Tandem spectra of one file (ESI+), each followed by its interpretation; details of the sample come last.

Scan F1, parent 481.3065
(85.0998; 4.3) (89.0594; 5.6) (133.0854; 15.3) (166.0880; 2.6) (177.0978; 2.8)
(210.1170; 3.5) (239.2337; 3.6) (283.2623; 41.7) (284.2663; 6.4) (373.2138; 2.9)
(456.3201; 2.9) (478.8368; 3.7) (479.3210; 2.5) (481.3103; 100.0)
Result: By mass alone: 89.0594 C4H9O2+. No formula scored well. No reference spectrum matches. RT 7.3 min.

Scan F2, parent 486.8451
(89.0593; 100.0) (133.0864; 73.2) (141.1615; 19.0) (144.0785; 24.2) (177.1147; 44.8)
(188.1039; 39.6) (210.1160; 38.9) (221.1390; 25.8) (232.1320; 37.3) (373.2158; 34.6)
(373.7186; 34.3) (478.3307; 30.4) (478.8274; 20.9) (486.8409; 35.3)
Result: By mass alone: 89.0593 C4H9O2+. No formula scored well. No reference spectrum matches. RT 7.4 min.

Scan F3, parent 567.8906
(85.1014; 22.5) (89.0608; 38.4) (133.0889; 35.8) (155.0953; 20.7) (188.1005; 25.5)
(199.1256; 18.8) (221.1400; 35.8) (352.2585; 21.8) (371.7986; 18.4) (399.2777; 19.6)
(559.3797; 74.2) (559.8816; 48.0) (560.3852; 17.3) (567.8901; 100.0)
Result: By mass alone: 85.1014 C6H13+. No formula scored well. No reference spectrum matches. RT 7.0 min.

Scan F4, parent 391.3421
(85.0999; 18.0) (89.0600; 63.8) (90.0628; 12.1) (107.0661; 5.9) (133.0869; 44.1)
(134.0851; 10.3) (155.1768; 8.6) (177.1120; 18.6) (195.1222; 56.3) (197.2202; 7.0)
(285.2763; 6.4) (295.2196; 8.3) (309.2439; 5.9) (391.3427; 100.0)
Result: Tentatively 2-[2-[2-(2-tetradecoxyethoxy)ethoxy]ethoxy]ethanol, CCCCCCCCCCCCCCOCCOCCOCCOCCO or a related isomer (C22H46O5, [M+H]+). A better scan would help confirm this. RT 7.3 min.
Possible structures for C22H46O5 [M+H]+ (probability): 2-[2-[2-(2-tetradecoxyethoxy)ethoxy]ethoxy]ethanol, CCCCCCCCCCCCCCOCCOCCOCCOCCO, p=0.52; other, p=0.48
Annotated peaks: 195.1222 = C8H19O5+; 391.3427 = C22H47O5+ (precursor)

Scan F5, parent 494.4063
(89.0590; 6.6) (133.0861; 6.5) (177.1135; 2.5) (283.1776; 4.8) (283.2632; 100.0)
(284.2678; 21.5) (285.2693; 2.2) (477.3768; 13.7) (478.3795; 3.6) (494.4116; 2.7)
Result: Ion formula C26H56NO7+; adduct and structure open. Some main peaks are unassigned, so the spectrum may be mixed. RT 7.6 min.

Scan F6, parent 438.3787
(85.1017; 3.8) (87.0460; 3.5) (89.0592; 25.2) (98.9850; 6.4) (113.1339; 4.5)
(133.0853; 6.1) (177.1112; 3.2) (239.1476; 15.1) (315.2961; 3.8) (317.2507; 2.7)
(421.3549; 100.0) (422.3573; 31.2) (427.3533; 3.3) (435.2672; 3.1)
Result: Ion formula C23H52NO6+; adduct and structure open. This ion alone may not settle the call. RT 7.0 min.

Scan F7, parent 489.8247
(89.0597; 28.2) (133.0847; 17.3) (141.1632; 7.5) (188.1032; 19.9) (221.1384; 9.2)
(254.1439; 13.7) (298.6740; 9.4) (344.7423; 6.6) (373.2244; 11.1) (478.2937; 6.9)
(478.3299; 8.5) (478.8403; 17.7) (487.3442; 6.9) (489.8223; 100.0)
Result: By mass alone: 141.1632 C10H21+, 89.0597 C4H9O2+. No formula scored well. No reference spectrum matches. RT 7.4 min.

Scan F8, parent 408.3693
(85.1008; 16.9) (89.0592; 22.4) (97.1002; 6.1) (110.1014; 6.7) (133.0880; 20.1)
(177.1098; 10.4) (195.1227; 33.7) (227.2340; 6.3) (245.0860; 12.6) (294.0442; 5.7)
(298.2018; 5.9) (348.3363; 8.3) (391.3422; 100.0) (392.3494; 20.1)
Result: Tentatively 2-[2-[2-(2-tetradecoxyethoxy)ethoxy]ethoxy]ethanol, CCCCCCCCCCCCCCOCCOCCOCCOCCO or a related isomer (C22H46O5, [M+NH4]+). A better scan would help confirm this. RT 7.3 min.
Possible structures for C22H46O5 [M+NH4]+ (probability): 2-[2-[2-(2-tetradecoxyethoxy)ethoxy]ethoxy]ethanol, CCCCCCCCCCCCCCOCCOCCOCCOCCO, p=0.59; other, p=0.41
Annotated peaks: 85.1008 = C6H13+; 97.1002 = C7H13+; 195.1227 = C8H19O5+; 391.3422 = C22H47O5+ (loss of NH3)

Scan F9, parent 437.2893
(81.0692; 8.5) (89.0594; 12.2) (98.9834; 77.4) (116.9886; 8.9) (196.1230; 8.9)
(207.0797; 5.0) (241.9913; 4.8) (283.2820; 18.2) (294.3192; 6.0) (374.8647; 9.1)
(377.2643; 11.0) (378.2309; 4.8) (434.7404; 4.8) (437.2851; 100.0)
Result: By mass alone: 89.0594 C4H9O2+, 81.0692 C6H9+. No formula scored well. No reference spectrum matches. RT 7.4 min.

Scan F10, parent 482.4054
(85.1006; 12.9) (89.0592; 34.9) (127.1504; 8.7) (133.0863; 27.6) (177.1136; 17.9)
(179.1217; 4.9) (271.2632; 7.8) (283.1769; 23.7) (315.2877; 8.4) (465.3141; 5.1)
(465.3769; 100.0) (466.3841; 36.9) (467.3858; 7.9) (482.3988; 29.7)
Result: Ion formula probably C25H56NO7+. A better scan would help confirm this. RT 7.0 min.
Possible structures for C25H52O7 [M+NH4]+ (probability): CCCCCCCCCCCCCOCCOCCOCCOCCOCCOCCO, p=0.27; CC(C)CCCCCCCCCCOCCOCCOCCOCCOCCOCCO, p=0.04; other, p=0.69
Annotated peaks: 85.1006 = C6H13+; 465.3769 = C25H53O7+ (loss of NH3); 482.3988 = C25H56NO7+ (precursor)

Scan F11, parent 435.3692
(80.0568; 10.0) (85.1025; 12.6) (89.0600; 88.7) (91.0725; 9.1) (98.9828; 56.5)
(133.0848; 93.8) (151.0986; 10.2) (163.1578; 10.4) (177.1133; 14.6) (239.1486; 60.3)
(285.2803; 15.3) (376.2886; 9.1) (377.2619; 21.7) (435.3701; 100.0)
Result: C24H51O6+; most likely C24H50O6 as [M+H]+. No structure assigned. A better scan would help confirm this. RT 7.3 min.
Possible structures for C24H50O6 [M+H]+ (probability): CCCCCCCCCCCCCCOCCOCCOCCOCCOCCO, p=0.34; CCCCCCCCOCCOCCOCCOCCOCCOCCCCCC, p=0.08; other, p=0.58
Annotated peaks: 239.1486 = C10H23O6+; 435.3701 = C24H51O6+ (precursor)

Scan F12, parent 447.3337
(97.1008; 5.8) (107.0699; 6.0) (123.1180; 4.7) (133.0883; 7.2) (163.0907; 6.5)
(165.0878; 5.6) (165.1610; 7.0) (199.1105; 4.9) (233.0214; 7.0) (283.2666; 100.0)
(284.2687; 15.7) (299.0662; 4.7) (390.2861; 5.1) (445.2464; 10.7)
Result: Ion formula probably C24H47O7+. A better scan would help confirm this. RT 7.5 min.

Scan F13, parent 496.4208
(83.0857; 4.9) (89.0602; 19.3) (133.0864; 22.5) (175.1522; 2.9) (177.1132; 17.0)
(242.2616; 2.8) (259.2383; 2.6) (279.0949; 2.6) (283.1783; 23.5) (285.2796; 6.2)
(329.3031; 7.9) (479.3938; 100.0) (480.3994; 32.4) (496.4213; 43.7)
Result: Ion formula probably C26H58NO7+. A better scan would help confirm this. RT 7.3 min.
Possible structures for C26H54O7 [M+NH4]+ (probability): 3,6,9,12,15,18-Hexaoxadotriacontan-1-ol, CCCCCCCCCCCCCCOCCOCCOCCOCCOCCOCCO, p=0.30; other, p=0.70
Annotated peaks: 83.0857 = C6H11+; 479.3938 = C26H55O7+ (loss of NH3); 496.4213 = C26H58NO7+ (precursor)

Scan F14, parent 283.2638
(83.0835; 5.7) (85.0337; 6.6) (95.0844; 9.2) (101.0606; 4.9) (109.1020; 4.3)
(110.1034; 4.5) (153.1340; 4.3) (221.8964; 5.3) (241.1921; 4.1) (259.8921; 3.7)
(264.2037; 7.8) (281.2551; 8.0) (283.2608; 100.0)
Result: Ion formula probably C18H35O2+. A better scan would help confirm this. RT 7.5 min.

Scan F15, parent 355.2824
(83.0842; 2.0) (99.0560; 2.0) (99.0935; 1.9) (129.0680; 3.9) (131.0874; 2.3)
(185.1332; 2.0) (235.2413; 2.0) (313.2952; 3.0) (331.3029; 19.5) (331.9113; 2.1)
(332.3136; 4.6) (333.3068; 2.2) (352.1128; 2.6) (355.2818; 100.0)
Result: Ion formula probably C21H39O4+. A better scan would help confirm this. RT 7.0 min.

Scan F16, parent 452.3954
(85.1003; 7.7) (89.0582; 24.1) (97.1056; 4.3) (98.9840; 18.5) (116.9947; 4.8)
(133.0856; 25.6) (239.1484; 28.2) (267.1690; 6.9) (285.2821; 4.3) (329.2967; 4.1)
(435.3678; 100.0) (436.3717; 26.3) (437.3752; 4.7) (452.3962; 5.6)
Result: Ion formula probably C24H54NO6+. This ion alone may not settle the call. RT 7.3 min.
Annotated peaks: 85.1003 = C6H13+; 239.1484 = C10H23O6+; 435.3678 = C24H51O6+ (loss of NH3); 452.3962 = C24H54NO6+ (precursor)

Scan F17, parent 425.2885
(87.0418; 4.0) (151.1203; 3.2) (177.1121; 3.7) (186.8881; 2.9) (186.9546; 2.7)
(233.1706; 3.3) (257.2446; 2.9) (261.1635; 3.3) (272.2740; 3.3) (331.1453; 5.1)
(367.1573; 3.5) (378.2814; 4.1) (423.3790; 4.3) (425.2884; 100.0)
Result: Ion formula probably C22H42NaO6+. A better scan would help confirm this. RT 7.5 min.

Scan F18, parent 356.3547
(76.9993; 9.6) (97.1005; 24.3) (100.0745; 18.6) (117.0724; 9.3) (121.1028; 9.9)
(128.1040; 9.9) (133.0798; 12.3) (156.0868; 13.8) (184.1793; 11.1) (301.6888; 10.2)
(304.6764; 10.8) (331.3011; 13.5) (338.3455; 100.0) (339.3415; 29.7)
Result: Ion formula C22H46NO2+; adduct and structure open. A better scan would help confirm this. RT 7.1 min.

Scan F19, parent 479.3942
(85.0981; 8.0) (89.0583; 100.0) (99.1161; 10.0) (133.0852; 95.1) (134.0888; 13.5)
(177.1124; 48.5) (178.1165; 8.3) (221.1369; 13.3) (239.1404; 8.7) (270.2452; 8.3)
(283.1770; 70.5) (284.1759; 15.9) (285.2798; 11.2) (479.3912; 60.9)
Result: Ion formula C26H55O7+; adduct and structure open. A better scan would help confirm this. RT 7.3 min.

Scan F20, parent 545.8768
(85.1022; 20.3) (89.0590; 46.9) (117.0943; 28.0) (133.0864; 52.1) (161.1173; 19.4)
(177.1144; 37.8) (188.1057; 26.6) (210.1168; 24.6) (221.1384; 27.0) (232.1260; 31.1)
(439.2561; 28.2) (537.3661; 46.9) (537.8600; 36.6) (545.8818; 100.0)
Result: By mass alone: 161.1173 C8H17O3+, 89.0590 C4H9O2+. No formula scored well. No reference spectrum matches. RT 7.0 min.

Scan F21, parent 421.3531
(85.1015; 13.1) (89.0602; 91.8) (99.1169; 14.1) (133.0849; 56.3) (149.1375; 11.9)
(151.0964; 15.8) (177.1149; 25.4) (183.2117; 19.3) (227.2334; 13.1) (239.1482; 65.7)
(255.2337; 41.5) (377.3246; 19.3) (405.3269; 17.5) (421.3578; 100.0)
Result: By mass alone: 99.1169 C7H15+, 89.0602 C4H9O2+, 85.1015 C6H13+. Tentative formulas, best first: C23H49O6+, score 0.35. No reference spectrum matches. RT 7.0 min.

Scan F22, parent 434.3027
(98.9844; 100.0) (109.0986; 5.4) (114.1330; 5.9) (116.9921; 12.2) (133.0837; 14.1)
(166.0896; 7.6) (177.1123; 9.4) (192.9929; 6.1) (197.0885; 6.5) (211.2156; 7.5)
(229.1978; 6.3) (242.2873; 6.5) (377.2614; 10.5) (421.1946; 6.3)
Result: Ion formula probably C22H45NO5P+. RT 7.4 min.
Annotated peaks: 98.9844 = H4O4P+

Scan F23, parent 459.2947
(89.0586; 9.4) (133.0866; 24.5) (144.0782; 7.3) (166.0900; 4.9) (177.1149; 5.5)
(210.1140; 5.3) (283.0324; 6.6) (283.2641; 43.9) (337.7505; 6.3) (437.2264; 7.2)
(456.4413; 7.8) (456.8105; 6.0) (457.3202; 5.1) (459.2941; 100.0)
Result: Precursor loses C6H8O6 to 283.2641. By mass alone: 89.0586 C4H9O2+. No formula scored well. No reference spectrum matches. RT 7.4 min.

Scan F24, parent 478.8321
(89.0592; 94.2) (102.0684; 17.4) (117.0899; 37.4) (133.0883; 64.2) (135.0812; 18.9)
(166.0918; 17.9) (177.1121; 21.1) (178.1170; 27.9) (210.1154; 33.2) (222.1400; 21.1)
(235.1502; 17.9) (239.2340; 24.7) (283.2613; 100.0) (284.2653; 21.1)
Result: By mass alone: 135.0812 C9H11O+, 89.0592 C4H9O2+. No formula scored well. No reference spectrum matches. RT 7.4 min.

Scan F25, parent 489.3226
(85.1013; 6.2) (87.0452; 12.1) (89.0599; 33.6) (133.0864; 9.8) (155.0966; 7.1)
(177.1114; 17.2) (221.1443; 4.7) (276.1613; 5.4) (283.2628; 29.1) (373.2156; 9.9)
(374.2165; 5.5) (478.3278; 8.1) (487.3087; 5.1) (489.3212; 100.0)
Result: By mass alone: 89.0599 C4H9O2+, 85.1013 C6H13+. No formula scored well. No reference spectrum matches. RT 7.3 min.

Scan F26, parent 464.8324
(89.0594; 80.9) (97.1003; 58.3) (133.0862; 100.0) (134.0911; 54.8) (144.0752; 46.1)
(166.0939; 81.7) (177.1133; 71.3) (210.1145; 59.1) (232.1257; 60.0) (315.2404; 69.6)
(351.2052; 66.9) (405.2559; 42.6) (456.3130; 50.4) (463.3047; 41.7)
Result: By mass alone: 97.1003 C7H13+, 89.0594 C4H9O2+. No formula scored well. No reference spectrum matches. RT 7.4 min.

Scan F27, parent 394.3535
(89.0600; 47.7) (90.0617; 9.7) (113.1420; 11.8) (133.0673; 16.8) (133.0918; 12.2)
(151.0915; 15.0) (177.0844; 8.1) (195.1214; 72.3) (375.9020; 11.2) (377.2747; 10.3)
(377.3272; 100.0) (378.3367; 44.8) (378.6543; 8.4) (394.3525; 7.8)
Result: Ion formula probably C21H48NO5+. RT 7.0 min.
Possible structures for C21H44O5 [M+NH4]+ (probability): 2-[2-[2-(2-tridecoxyethoxy)ethoxy]ethoxy]ethanol, CCCCCCCCCCCCCOCCOCCOCCOCCO, p=0.35; other, p=0.65
Annotated peaks: 195.1214 = C8H19O5+; 377.3272 = C21H45O5+ (loss of NH3); 394.3525 = C21H48NO5+ (precursor)

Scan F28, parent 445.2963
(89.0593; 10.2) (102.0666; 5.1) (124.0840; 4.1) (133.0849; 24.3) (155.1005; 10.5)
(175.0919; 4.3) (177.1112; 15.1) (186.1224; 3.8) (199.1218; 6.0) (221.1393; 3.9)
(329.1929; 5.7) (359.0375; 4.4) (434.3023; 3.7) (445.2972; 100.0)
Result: By mass alone: 89.0593 C4H9O2+. No formula scored well. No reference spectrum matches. RT 7.4 min.

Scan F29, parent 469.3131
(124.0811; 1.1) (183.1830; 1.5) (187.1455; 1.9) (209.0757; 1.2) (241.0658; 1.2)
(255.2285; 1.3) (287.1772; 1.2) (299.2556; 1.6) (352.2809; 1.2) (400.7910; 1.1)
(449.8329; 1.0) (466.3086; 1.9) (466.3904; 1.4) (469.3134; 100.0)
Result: Ion formula probably C24H46NaO7+. This ion alone may not settle the call. RT 7.5 min.

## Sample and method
Species: Homo sapiens
Acquired on: maXis impact HD
This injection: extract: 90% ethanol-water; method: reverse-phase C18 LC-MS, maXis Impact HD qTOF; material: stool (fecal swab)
Study: American Gut Phase 1 - Metabolomics
Keywords: human, stool, fecal, metabolome
